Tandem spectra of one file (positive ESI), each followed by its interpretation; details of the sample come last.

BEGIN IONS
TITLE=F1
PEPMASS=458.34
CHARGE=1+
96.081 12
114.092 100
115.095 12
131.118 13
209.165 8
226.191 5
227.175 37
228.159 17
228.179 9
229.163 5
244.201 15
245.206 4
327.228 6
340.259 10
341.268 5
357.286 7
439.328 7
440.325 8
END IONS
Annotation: Ion formula probably C23H45N4O5+. What was isolated is the M+1 isotope of that ion. Confidence 0.74. It comes off at 100 s.

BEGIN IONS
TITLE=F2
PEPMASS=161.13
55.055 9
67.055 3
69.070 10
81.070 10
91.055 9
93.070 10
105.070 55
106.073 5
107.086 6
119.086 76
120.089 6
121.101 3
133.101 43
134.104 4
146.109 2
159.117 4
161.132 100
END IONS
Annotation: Fragments with one fitting formula: 81.070 C6H9+, 69.070 C5H9+. It comes off at 100 s.

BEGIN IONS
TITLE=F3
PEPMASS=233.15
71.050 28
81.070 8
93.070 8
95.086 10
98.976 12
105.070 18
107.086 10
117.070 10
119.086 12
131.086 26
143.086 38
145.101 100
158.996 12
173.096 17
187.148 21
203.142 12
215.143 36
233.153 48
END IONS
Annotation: Fragments with one fitting formula: 107.086 C8H11+, 95.086 C7H11+, 93.070 C7H9+, 81.070 C6H9+, 71.050 C4H7O+. It comes off at 102 s.

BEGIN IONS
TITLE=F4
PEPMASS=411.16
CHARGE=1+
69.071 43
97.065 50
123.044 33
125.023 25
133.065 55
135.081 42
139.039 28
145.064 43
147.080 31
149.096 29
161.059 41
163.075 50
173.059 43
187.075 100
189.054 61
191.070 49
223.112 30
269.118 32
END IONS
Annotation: Fragments with one fitting formula: 149.096 C10H13O+, 135.081 C9H11O+, 125.023 C6H5O3+, 123.044 C7H7O2+, 97.065 C6H9O+, 69.071 C5H9+. It comes off at 102 s.

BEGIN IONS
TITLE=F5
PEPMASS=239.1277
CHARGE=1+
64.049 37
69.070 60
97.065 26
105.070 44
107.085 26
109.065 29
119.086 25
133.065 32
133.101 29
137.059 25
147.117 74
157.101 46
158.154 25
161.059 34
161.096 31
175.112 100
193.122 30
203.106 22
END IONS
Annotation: Fragments with one fitting formula: 119.086 C9H11+, 109.065 C7H9O+, 107.085 C8H11+, 105.070 C8H9+, 97.065 C6H9O+, 69.070 C5H9+. It comes off at 104 s.

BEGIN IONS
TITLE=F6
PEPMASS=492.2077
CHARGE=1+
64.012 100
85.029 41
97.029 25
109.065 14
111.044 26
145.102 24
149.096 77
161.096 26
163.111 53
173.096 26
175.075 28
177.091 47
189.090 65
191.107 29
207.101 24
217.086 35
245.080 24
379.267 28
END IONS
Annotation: Fragments with one fitting formula: 145.102 C11H13+, 111.044 C6H7O2+, 109.065 C7H9O+, 97.029 C5H5O2+, 85.029 C4H5O2+. It comes off at 105 s.

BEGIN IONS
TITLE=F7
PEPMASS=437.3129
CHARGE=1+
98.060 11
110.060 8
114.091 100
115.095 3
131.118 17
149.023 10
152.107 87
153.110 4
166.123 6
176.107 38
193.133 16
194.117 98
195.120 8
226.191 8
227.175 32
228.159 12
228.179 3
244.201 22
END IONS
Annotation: Fragments with one fitting formula: 166.123 C10H16NO+, 152.107 C9H14NO+, 131.118 C6H15N2O+, 114.091 C6H12NO+, 110.060 C6H8NO+, 98.060 C5H8NO+. It comes off at 105 s.

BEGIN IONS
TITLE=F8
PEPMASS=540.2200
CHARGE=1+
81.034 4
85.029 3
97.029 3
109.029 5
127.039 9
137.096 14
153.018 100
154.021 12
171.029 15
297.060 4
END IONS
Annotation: Fragments with one fitting formula: 137.096 C9H13O+, 127.039 C6H7O3+. It comes off at 107 s.

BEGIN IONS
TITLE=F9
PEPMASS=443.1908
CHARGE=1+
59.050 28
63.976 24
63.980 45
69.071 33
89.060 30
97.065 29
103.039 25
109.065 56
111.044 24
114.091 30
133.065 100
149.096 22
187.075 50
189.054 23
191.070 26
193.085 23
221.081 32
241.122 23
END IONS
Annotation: Fragments with one fitting formula: 149.096 C10H13O+, 114.091 C6H12NO+, 111.044 C6H7O2+, 109.065 C7H9O+, 103.039 C4H7O3+, 97.065 C6H9O+, 89.060 C4H9O2+, 69.071 C5H9+, 59.050 C3H7O+. Often a marker: 89.060 (polyethylene glycol unit); isomers are possible. It comes off at 107 s.

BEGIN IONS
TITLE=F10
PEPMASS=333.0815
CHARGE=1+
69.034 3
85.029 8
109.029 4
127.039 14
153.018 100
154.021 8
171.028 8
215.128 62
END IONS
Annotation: Fragments with one fitting formula: 127.039 C6H7O3+, 85.029 C4H5O2+. It comes off at 107 s.

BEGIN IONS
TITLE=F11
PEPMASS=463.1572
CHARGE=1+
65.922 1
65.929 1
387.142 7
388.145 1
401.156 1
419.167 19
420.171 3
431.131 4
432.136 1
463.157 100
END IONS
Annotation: Unassigned. It comes off at 108 s.

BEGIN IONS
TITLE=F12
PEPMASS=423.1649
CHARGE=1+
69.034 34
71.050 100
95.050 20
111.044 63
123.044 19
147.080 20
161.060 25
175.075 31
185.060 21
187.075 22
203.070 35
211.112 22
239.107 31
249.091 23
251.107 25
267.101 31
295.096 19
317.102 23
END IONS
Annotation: Fragments with one fitting formula: 123.044 C7H7O2+, 111.044 C6H7O2+, 95.050 C6H7O+, 71.050 C4H7O+, 69.034 C4H5O+. It comes off at 108 s.

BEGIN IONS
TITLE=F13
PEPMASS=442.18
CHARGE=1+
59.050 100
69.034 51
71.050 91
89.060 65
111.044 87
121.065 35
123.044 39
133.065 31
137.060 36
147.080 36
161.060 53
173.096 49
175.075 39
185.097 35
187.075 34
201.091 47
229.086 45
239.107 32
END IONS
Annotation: Fragments with one fitting formula: 123.044 C7H7O2+, 121.065 C8H9O+, 111.044 C6H7O2+, 89.060 C4H9O2+, 71.050 C4H7O+, 69.034 C4H5O+. Often a marker: 89.060 (polyethylene glycol unit); isomers are possible. It comes off at 108 s.

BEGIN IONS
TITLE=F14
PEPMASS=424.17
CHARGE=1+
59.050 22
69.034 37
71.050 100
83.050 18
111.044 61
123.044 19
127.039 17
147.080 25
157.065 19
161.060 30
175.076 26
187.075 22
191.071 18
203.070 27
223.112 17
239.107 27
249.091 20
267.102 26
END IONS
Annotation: Fragments with one fitting formula: 127.039 C6H7O3+, 123.044 C7H7O2+, 111.044 C6H7O2+, 83.050 C5H7O+, 71.050 C4H7O+, 69.034 C4H5O+, 59.050 C3H7O+. It comes off at 108 s.

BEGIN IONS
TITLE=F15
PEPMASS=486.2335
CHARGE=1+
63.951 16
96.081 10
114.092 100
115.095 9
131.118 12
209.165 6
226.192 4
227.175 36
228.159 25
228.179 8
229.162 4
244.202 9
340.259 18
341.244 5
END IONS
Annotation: Fragments with one fitting formula: 131.118 C6H15N2O+, 114.092 C6H12NO+, 96.081 C6H10N+. It comes off at 109 s.

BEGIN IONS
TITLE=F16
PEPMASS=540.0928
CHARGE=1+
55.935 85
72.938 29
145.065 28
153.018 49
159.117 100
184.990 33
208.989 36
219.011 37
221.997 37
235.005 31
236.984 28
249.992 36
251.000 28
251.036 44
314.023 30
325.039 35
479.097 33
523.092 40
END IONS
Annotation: Fragments with one fitting formula: 159.117 C12H15+. It comes off at 109 s.

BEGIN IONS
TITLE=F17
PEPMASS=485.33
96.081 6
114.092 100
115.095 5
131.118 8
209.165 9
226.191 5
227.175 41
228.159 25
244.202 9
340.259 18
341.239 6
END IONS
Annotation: Fragments with one fitting formula: 131.118 C6H15N2O+, 114.092 C6H12NO+, 96.081 C6H10N+. It comes off at 109 s.

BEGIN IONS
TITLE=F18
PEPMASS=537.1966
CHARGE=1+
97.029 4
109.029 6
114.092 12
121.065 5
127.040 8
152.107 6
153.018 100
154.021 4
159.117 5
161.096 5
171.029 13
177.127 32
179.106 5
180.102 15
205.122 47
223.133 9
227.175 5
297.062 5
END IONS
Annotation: Fragments with one fitting formula: 152.107 C9H14NO+, 127.040 C6H7O3+, 121.065 C8H9O+, 114.092 C6H12NO+, 109.029 C6H5O2+. It comes off at 110 s.

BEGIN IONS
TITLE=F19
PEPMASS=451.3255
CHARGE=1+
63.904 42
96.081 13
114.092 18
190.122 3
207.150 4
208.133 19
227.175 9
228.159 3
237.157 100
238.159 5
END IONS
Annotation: Fragments with one fitting formula: 114.092 C6H12NO+, 96.081 C6H10N+. It comes off at 113 s.

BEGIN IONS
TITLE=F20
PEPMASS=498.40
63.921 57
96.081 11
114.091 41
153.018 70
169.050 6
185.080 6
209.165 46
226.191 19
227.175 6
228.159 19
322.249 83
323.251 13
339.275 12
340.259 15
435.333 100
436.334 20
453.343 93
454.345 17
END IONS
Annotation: Fragments with one fitting formula: 114.091 C6H12NO+, 96.081 C6H10N+. It comes off at 114 s.

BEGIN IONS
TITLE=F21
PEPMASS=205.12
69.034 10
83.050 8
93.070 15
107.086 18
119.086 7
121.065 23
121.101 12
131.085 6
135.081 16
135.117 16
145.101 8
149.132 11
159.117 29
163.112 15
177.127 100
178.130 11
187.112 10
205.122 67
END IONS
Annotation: Fragments with one fitting formula: 163.112 C11H15O+, 149.132 C11H17+, 135.081 C9H11O+, 131.085 C10H11+, 107.086 C8H11+, 93.070 C7H9+, 83.050 C5H7O+, 69.034 C4H5O+. It comes off at 119 s.

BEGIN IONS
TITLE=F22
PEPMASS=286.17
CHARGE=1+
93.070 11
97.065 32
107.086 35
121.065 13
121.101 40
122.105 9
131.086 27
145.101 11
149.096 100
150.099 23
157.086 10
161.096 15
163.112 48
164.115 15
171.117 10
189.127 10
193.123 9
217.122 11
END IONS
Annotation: Fragments with one fitting formula: 121.065 C8H9O+, 107.086 C8H11+, 97.065 C6H9O+, 93.070 C7H9+. It comes off at 119 s.

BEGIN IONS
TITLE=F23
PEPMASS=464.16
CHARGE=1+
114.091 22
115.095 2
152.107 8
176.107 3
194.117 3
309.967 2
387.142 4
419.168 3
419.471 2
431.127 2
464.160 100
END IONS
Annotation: Fragments with one fitting formula: 152.107 C9H14NO+, 114.091 C6H12NO+. It comes off at 122 s.

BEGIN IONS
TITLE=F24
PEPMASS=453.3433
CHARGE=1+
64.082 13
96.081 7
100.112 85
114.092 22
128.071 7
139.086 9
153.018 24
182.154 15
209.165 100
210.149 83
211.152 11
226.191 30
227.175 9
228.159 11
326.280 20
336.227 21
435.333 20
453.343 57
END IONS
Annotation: Fragments with one fitting formula: 128.071 C6H10NO2+, 114.092 C6H12NO+, 100.112 C6H14N+, 96.081 C6H10N+. It comes off at 122 s.

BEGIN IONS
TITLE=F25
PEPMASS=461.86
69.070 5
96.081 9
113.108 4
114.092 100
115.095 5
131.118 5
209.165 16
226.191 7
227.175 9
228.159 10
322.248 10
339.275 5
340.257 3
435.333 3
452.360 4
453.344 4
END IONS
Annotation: Fragments with one fitting formula: 114.092 C6H12NO+, 96.081 C6H10N+, 69.070 C5H9+. It comes off at 122 s.

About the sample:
Sample origin: Euphorbiaceae
Acquired on: Q-Exactive Plus
Study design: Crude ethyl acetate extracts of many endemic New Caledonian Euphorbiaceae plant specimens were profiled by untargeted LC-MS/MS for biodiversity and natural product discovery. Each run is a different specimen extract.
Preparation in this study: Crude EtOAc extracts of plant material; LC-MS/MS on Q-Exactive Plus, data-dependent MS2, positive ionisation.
Extract: ethyl acetate
Setting: New Caledonia
Method: Q-Exactive Plus, ddMS2, positive mode
Material: plant crude extract
Study: New Caledonian Euphorbiaceae part2
